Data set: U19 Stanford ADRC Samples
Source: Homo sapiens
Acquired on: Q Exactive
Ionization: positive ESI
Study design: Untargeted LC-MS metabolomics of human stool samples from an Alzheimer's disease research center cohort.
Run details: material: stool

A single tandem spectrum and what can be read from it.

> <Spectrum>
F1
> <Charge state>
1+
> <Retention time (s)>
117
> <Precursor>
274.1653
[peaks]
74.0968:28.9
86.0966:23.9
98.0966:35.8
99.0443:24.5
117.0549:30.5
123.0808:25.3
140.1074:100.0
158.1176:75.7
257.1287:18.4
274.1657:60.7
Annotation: Tentative composition C13H24NO5+.
Candidates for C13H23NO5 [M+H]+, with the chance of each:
  CCOC(=O)OC(C)OC(=O)C1CCC(CN)CC1: 0.15
  2-acetamido-9-ethoxy-9-oxononanoic acid, CCOC(=O)CCCCCCC(NC(C)=O)C(=O)O: 0.05
  none of these: 0.80
Peak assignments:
  74.0968 C4H12N+
  86.0966 C5H12N+
  98.0966 C6H12N+
  99.0443 C5H7O2+
  117.0549 C5H9O3+
  123.0808 C8H11O+
  140.1074 C8H14NO+
  158.1176 C8H16NO2+
  274.1657 C13H24NO5+ (precursor)
